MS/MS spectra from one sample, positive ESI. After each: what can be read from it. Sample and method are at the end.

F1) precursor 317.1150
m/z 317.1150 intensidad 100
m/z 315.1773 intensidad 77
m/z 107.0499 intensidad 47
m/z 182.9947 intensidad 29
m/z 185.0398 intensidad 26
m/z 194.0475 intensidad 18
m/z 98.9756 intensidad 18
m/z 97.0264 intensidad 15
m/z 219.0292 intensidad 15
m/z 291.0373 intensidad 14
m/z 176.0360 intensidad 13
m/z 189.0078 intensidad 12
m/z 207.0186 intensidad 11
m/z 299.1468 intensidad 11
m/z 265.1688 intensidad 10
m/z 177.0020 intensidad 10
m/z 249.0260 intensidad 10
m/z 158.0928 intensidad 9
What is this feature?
Ion formula probably C19H18NaO3+. This ion alone may not settle the call. Much of the strong signal is not assigned to this ion. tR 3.4 min.

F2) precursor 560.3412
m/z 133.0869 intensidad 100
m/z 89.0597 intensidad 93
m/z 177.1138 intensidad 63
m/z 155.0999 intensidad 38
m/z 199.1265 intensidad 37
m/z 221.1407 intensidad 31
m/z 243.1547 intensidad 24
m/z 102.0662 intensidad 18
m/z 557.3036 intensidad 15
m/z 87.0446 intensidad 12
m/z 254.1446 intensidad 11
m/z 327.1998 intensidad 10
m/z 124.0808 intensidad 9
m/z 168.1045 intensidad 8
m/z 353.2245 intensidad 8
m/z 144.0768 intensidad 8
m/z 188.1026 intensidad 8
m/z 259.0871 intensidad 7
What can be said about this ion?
Ion formula probably C28H50NO10+. This scan alone may not settle the call. tR 3.4 min.

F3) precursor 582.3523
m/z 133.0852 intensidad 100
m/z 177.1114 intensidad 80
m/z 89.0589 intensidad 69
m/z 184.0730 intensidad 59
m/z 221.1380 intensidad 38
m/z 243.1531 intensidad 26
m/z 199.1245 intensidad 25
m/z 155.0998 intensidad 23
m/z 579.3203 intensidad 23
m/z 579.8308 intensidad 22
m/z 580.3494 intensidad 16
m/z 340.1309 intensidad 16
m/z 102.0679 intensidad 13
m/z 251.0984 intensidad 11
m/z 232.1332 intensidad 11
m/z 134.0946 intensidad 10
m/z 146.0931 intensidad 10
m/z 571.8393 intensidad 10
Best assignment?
Small ions: 89.0589 C4H9O2+. Possible markers: 89.0589 (polyethylene glycol unit). tR 3.4 min.

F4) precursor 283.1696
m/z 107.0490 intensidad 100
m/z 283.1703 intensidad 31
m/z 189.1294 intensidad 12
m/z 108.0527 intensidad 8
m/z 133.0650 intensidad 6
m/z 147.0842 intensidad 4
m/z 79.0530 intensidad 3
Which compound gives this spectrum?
Ion formula probably C19H23O2+. This scan alone may not settle the call. Estimated probability 0.89. tR 3.5 min.
Peaks: 107.0490 C7H7O+ loss of C12H16O; 133.0650 C9H9O+ loss of C10H14O; 283.1703 precursor
Ranked candidates: 4-[1-(4-hydroxyphenyl)-3-methylcyclohexyl]phenol, CC1CCCC(c2ccc(O)cc2)(c2ccc(O)cc2)C1 as [M+H]+ (0.04); Centrolobol, Oc1ccc(CCCCC(O)CCc2ccc(O)cc2)cc1 as [M+H-H2O]+ (0.03); 4-[1-(4-hydroxyphenyl)-4-methylcyclohexyl]phenol, CC1CCC(c2ccc(O)cc2)(c2ccc(O)cc2)CC1 as [M+H]+ (0.03); none of these (0.90)

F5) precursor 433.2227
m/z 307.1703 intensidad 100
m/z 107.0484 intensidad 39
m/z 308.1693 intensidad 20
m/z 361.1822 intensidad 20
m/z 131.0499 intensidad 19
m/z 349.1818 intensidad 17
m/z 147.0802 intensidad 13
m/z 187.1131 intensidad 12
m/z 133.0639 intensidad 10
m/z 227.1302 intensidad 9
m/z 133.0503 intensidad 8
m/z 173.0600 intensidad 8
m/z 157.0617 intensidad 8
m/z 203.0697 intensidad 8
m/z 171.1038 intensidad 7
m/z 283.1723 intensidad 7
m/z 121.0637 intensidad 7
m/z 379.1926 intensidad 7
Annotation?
Ion formula probably C24H33O7+. This scan alone may not settle the call. tR 3.5 min.

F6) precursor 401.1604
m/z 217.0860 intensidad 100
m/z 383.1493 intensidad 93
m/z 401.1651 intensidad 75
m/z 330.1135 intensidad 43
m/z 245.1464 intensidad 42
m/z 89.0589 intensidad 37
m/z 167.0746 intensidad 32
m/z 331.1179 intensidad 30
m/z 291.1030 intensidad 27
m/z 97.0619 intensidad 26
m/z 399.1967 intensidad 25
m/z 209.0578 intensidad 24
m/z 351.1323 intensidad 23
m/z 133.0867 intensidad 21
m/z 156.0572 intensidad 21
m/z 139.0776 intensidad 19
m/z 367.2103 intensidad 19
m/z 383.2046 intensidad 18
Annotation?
Neutral losses: H2O to 383.1493. Small ions: 89.0589 C4H9O2+. Possible markers: 89.0589 (polyethylene glycol unit). tR 3.5 min.

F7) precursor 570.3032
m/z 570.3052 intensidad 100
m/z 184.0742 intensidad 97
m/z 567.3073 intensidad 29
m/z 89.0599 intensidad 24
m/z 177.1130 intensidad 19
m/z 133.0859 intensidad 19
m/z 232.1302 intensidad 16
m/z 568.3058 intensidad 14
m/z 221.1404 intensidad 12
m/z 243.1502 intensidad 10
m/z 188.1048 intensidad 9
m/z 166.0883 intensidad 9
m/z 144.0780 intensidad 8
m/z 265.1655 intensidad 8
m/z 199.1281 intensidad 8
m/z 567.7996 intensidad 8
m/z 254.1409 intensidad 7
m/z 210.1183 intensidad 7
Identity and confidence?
Small ions: 133.0859 C6H13O3+, 89.0599 C4H9O2+. Possible markers: 133.0859 (polyethylene glycol unit), 89.0599 (polyethylene glycol unit). tR 3.4 min.

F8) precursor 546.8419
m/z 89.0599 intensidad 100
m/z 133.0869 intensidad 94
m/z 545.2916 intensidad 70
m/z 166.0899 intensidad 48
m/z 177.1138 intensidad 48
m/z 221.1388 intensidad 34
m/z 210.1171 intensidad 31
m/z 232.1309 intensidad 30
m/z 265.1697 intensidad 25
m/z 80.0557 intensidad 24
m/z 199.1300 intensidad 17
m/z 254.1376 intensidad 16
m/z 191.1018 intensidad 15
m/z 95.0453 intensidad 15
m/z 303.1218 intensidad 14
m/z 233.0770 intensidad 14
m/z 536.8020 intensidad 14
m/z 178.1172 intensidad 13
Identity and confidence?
Small ions: 89.0599 C4H9O2+. Possible markers: 89.0599 (polyethylene glycol unit). tR 3.4 min.

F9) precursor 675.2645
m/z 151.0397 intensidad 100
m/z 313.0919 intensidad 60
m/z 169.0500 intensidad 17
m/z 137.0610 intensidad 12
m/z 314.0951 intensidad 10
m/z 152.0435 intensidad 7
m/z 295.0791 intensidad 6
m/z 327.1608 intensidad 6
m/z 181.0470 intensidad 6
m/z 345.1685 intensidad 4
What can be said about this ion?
Ion formula probably C34H43O14+. This scan alone may not settle the call. Estimated probability 0.85. tR 3.4 min.
Peaks: 151.0397 C8H7O3+; 169.0500 C8H9O4+; 313.0919 C14H17O8+; 345.1685 C20H25O5+
Ranked candidates for C34H42O14 [M+H]+: COc1cc(CC(CO)C(CO)Cc2ccc(OC3OC(COC(=O)c4ccc(O)c(OC)c4)C(O)C(O)C3O)c(OC)c2)ccc1O (0.15); none of these (0.85)

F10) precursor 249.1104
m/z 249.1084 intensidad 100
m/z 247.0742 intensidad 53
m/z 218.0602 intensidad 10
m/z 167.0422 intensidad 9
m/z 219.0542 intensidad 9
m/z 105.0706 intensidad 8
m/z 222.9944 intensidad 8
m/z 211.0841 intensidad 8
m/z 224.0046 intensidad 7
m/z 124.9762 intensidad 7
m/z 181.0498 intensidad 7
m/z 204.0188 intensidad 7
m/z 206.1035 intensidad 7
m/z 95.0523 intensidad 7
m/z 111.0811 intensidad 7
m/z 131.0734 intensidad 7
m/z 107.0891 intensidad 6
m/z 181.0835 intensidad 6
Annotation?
Ion formula probably C12H18NaO4+. This scan alone may not settle the call. tR 3.5 min.

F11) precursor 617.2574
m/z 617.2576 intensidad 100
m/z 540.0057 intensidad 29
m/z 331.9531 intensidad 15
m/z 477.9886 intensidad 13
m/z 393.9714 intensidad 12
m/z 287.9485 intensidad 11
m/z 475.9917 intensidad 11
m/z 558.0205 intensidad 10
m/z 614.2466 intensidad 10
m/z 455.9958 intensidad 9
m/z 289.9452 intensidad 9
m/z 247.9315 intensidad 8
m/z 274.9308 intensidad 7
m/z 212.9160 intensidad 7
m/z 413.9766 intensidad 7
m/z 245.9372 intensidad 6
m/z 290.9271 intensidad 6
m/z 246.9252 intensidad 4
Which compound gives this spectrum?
Ion formula probably C30H42NaO12+. This scan alone may not settle the call. tR 3.4 min.

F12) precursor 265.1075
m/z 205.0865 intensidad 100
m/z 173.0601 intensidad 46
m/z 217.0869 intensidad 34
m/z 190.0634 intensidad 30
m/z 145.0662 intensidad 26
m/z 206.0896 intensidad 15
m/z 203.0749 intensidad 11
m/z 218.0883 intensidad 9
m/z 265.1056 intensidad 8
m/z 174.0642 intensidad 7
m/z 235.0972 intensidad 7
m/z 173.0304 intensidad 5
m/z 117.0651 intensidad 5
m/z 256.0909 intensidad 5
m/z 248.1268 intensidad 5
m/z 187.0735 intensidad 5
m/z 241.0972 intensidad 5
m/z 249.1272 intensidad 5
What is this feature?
Composition C14H17O5+; not identified further. This scan alone may not settle the call. Estimated probability 0.96. tR 3.5 min.
Peaks: 173.0601 C11H9O2+ loss of C3H8O3; 205.0865 C12H13O3+ loss of C2H4O2; 265.1056 precursor

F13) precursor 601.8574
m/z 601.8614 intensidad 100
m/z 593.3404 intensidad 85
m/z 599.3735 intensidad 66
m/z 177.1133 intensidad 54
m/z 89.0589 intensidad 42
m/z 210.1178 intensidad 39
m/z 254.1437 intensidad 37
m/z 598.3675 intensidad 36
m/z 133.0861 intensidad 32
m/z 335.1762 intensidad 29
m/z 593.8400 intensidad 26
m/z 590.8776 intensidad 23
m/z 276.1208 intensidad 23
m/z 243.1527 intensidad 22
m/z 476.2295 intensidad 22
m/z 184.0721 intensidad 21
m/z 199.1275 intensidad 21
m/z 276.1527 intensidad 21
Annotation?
Small ions: 133.0861 C6H13O3+, 89.0589 C4H9O2+. Possible markers: 133.0861 (polyethylene glycol unit), 89.0589 (polyethylene glycol unit). tR 3.4 min.

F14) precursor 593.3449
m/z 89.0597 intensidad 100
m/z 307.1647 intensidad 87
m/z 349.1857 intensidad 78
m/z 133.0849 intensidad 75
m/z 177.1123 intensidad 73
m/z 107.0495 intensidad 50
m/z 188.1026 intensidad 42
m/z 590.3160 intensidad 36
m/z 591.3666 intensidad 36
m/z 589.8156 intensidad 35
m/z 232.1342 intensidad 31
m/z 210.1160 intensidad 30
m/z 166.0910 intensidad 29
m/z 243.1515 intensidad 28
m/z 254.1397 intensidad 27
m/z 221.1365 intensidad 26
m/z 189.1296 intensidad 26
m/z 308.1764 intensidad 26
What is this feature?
Small ions: 107.0495 C7H7O+, 89.0597 C4H9O2+. Possible markers: 89.0597 (polyethylene glycol unit). tR 3.4 min.

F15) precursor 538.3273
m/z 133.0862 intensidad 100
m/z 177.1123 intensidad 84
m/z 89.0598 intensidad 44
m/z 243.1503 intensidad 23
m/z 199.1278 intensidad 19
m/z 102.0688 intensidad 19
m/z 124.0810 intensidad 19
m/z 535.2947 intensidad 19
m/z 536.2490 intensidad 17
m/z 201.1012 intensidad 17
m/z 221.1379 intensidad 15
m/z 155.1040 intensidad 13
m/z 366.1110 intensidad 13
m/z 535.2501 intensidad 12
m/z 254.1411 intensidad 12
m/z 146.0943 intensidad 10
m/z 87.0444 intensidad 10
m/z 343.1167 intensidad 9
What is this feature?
Small ions: 133.0862 C6H13O3+, 89.0598 C4H9O2+, 87.0444 C4H7O2+. Possible markers: 133.0862 (polyethylene glycol unit), 89.0598 (polyethylene glycol unit). tR 3.4 min.
